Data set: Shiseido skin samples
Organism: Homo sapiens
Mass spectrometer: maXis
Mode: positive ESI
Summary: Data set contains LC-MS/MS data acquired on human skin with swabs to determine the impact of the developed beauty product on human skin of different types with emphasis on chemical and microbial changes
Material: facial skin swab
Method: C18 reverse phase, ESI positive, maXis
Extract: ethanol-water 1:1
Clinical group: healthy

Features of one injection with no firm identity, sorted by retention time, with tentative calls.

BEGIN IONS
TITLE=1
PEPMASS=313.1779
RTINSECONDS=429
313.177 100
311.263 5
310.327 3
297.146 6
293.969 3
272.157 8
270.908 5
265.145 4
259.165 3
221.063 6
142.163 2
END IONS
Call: Ion formula probably C18H26NaO3+. This ion alone may not settle the call.

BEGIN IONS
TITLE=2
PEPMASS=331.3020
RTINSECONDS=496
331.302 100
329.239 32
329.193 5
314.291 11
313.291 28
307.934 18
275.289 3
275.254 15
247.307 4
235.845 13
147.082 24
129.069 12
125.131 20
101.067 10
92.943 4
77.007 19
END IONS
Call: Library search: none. Formula: undetermined. Neutral losses: H2O to 313.291.

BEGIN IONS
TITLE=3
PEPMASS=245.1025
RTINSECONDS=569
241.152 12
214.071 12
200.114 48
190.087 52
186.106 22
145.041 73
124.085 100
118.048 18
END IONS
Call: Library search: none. Tentative formulas, best first: C12H13N4O2+ 0.23.
